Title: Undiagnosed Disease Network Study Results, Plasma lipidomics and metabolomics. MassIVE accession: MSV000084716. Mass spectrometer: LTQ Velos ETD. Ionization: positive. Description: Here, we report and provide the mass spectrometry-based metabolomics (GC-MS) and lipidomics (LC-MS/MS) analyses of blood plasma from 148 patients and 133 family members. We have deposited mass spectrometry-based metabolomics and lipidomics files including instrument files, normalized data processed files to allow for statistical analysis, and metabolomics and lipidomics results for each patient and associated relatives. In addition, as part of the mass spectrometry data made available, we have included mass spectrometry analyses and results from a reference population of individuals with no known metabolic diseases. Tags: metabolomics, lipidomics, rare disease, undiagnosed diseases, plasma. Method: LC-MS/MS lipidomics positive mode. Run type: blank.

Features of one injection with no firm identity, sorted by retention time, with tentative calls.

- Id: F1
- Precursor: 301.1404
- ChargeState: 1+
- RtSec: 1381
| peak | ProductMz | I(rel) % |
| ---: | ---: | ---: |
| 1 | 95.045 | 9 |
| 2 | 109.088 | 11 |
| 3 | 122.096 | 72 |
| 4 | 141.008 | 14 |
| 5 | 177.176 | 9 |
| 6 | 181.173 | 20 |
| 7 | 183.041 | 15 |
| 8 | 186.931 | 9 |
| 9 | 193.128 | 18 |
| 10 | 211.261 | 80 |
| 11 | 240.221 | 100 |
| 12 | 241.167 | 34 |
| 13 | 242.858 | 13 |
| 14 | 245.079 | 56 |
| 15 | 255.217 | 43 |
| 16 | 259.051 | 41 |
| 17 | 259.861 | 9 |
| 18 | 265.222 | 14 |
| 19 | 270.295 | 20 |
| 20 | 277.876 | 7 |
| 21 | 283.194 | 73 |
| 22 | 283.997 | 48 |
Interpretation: Fragments with one fitting formula: 122.096 C8H12N+.

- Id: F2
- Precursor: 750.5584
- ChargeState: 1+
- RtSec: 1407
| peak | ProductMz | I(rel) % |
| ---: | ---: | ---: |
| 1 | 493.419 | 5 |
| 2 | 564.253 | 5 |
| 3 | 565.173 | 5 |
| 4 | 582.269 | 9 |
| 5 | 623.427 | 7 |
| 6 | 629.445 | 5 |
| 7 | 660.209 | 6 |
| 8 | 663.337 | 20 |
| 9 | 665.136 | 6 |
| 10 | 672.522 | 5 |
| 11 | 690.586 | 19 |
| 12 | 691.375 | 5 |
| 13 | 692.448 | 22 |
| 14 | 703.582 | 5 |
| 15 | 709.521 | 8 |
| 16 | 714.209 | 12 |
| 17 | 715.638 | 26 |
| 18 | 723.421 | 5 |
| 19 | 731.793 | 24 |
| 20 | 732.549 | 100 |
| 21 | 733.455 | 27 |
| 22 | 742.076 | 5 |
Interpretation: Not annotated.

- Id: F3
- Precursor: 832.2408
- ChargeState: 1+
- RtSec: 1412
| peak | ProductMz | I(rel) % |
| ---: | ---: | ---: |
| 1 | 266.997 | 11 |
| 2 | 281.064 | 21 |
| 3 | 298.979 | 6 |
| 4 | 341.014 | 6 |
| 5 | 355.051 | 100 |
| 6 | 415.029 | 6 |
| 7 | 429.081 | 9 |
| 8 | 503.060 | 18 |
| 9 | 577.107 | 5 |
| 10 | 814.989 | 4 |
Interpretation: Likely siloxane background ion. A better scan would help confirm this.

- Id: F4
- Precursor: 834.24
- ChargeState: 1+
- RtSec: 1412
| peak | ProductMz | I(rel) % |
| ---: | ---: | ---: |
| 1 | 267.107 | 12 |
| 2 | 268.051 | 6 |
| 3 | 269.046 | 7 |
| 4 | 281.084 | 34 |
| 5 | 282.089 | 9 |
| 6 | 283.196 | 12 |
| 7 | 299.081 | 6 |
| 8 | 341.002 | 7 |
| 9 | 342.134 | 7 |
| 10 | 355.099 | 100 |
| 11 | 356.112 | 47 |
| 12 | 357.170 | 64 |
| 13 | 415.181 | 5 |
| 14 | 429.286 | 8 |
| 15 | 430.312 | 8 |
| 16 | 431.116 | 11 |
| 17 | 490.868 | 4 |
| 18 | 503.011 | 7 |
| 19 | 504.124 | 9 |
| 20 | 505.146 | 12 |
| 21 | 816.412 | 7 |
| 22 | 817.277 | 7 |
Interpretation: Likely siloxane background ion. A better scan would help confirm this.

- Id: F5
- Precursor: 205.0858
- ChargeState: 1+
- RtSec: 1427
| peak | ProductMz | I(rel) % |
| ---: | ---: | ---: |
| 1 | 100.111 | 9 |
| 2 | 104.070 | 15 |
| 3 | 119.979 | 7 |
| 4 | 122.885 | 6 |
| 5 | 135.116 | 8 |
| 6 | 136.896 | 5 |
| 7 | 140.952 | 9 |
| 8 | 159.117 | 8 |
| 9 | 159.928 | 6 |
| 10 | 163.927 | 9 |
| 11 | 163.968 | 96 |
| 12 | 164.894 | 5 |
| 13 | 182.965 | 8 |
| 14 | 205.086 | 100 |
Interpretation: Fragments with one fitting formula: 100.111 C6H14N+.

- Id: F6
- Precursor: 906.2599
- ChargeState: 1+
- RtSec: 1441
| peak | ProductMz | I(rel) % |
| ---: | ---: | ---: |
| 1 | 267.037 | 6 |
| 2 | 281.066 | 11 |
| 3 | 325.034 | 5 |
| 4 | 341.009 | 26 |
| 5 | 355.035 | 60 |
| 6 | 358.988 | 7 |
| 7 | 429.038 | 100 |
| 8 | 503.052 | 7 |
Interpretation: Likely siloxane background ion. A better scan would help confirm this.

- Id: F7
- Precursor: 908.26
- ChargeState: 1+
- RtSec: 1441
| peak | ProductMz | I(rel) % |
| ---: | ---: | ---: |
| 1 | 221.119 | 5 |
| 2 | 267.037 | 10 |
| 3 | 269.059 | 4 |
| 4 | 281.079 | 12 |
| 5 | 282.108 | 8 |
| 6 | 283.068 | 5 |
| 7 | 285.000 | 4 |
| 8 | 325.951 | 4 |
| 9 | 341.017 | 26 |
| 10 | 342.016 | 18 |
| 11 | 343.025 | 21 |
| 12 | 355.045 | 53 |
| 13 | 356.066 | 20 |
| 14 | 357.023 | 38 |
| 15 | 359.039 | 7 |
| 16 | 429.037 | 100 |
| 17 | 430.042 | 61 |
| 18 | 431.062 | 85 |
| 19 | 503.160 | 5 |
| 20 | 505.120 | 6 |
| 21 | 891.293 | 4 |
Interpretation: Likely siloxane background ion. A better scan would help confirm this.

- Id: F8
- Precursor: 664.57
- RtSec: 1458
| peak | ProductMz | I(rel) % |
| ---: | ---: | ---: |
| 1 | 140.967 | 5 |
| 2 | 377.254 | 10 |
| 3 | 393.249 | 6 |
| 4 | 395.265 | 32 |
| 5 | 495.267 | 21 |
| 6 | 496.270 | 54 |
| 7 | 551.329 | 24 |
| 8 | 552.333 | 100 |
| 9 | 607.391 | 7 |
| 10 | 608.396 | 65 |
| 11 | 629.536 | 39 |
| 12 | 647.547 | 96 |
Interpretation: Unknown.

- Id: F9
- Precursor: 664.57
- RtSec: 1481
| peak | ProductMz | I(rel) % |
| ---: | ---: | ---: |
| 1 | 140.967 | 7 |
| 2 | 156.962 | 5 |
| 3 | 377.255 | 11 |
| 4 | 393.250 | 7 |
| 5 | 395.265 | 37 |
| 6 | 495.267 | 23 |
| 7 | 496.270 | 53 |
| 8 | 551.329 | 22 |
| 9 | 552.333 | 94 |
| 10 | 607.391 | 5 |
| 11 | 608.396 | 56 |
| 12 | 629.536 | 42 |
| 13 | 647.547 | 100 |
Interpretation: No confident match or formula.

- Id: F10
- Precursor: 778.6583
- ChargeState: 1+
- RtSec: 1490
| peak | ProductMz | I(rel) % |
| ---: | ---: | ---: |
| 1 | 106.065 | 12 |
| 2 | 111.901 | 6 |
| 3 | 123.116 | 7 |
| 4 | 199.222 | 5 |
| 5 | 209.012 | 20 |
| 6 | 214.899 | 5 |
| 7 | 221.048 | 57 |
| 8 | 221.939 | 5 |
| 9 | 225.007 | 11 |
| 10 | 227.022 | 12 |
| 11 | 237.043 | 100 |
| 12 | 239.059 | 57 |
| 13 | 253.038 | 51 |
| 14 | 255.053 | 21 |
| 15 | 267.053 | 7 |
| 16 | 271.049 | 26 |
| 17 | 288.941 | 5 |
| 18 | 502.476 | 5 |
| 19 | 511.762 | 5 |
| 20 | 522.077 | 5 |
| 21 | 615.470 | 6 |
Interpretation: Fragments with one fitting formula: 123.116 C9H15+, 106.065 C7H8N+.

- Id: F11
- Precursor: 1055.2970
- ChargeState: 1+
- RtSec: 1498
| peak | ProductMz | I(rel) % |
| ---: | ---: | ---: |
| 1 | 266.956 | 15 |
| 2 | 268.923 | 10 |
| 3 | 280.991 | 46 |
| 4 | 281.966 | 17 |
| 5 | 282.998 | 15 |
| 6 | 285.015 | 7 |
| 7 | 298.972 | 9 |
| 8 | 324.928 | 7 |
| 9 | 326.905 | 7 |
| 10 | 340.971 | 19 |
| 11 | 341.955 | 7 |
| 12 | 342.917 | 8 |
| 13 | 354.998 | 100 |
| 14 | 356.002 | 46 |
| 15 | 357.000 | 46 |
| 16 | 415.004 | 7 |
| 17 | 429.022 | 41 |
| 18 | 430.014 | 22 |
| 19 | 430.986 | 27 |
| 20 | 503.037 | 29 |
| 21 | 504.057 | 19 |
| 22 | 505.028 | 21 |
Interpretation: Likely siloxane background ion. A better scan would help confirm this.

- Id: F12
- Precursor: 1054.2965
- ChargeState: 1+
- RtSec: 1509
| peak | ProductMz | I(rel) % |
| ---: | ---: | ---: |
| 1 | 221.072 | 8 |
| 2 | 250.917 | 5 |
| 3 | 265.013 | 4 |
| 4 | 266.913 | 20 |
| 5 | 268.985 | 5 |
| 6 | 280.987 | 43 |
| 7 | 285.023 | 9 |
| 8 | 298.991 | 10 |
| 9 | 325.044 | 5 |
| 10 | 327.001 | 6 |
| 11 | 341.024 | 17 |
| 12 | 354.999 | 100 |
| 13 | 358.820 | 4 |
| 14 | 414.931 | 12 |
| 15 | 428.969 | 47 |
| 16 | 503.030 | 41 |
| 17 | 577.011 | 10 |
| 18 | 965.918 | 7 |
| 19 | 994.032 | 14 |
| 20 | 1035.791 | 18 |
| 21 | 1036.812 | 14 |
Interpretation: Likely siloxane background ion. A better scan would help confirm this.

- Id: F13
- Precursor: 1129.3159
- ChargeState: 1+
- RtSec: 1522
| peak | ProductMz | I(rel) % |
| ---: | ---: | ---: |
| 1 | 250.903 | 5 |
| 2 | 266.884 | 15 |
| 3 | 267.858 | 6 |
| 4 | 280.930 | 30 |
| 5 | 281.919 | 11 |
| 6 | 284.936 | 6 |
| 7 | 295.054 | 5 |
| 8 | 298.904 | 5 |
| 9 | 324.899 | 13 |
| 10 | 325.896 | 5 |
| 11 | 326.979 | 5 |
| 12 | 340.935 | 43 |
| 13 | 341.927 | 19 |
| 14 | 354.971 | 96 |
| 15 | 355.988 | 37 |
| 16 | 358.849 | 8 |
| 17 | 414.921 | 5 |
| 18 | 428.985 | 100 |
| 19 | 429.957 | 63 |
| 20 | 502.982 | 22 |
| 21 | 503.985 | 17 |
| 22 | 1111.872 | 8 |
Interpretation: Likely siloxane background ion. A better scan would help confirm this.

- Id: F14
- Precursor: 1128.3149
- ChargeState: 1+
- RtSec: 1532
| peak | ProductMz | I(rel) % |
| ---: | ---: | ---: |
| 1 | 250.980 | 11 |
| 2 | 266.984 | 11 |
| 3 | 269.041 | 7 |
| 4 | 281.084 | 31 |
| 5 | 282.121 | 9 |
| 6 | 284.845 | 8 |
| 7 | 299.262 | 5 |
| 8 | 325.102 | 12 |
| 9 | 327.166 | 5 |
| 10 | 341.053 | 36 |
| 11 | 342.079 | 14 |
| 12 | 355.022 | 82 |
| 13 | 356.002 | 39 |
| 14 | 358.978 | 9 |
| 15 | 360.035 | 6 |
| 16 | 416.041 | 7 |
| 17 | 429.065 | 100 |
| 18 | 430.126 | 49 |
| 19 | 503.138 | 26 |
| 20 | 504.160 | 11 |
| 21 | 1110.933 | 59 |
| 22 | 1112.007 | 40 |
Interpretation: Likely siloxane background ion. A better scan would help confirm this.

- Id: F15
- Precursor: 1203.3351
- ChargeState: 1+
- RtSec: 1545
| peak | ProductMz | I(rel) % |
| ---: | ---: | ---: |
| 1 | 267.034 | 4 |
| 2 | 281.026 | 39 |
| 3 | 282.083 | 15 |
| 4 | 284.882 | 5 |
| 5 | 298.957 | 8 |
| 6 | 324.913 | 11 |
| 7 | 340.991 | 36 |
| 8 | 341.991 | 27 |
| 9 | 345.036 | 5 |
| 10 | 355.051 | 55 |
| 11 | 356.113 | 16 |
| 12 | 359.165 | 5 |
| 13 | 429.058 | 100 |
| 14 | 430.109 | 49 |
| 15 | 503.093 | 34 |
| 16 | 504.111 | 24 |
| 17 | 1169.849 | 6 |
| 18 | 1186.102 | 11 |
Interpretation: Likely siloxane background ion. A better scan would help confirm this.

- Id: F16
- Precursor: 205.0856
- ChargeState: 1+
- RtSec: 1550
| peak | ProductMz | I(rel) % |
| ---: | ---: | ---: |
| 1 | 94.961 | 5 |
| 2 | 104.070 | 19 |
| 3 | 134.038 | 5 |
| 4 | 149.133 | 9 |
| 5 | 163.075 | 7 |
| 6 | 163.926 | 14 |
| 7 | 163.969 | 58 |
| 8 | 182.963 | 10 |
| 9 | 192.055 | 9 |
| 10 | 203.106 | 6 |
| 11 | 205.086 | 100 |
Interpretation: Unknown.

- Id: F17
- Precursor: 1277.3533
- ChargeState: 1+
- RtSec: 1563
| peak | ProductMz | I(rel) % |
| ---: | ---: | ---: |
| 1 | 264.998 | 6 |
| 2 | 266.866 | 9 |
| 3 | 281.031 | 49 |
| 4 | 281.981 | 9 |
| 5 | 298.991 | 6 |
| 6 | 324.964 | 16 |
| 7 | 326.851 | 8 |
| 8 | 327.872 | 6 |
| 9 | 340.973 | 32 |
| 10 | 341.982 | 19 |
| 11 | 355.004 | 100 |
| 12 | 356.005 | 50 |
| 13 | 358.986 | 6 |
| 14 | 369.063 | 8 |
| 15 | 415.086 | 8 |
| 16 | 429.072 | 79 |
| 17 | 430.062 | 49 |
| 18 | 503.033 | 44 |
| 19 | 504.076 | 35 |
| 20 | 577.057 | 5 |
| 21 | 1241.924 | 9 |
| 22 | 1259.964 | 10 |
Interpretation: Likely siloxane background ion. A better scan would help confirm this.

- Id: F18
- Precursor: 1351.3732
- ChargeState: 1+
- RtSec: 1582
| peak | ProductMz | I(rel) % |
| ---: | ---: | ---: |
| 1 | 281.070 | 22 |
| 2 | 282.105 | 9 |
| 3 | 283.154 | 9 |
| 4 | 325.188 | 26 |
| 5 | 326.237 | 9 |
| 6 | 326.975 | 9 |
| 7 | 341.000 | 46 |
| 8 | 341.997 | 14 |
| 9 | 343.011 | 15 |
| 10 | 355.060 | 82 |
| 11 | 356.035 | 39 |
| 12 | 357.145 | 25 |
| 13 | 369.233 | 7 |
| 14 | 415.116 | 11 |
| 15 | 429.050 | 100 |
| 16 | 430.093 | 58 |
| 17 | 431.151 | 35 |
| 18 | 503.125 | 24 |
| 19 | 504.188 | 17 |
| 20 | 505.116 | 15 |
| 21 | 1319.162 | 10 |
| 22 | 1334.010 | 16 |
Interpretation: Likely siloxane background ion. A better scan would help confirm this.

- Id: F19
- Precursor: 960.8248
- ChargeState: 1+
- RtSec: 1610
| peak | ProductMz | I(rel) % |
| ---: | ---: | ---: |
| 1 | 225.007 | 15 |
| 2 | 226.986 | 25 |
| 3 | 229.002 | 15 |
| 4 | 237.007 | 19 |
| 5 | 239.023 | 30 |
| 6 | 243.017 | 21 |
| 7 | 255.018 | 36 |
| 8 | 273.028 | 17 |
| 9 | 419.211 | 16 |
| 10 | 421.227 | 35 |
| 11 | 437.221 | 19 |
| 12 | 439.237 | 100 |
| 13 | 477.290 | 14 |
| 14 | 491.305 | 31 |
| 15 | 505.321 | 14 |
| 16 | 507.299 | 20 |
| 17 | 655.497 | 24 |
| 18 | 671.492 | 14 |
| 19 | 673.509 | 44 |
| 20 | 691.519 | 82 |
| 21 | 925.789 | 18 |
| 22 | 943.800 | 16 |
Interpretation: Unassigned.

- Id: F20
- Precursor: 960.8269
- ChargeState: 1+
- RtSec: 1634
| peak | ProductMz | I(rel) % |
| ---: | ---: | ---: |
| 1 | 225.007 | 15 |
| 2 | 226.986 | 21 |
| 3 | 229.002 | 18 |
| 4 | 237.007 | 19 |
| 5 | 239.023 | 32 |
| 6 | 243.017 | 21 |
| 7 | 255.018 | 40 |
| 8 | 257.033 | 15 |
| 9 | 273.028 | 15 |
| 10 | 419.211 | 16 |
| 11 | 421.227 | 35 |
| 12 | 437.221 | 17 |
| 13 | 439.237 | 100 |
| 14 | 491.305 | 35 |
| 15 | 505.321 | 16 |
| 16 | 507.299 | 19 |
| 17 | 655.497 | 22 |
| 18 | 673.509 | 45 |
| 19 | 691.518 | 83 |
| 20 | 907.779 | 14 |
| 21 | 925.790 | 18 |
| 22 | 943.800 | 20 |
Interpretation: Not annotated.

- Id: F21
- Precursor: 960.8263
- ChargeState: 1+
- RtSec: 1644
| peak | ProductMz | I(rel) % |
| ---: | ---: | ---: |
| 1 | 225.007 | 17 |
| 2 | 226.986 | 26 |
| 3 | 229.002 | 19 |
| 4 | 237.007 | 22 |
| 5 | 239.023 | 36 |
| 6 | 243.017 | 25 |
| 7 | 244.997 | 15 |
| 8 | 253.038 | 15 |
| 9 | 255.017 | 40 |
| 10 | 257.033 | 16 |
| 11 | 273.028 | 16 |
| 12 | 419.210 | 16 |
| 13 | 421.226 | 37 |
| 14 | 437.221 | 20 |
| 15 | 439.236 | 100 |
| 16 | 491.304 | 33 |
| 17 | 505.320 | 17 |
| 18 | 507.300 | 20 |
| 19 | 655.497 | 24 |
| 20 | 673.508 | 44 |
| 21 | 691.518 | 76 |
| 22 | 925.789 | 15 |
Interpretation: Unassigned.

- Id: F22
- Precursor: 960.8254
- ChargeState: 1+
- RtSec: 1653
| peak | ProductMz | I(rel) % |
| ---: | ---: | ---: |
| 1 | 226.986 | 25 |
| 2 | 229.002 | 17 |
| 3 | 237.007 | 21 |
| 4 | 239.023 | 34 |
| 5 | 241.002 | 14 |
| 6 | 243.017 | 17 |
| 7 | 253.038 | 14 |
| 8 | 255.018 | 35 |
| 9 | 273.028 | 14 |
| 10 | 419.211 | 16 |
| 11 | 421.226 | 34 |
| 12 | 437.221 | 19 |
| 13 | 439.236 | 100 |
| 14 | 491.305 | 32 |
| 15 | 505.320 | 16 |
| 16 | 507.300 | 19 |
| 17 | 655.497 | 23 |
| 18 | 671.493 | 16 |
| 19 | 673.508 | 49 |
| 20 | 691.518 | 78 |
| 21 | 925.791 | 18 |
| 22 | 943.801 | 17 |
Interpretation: Not annotated.
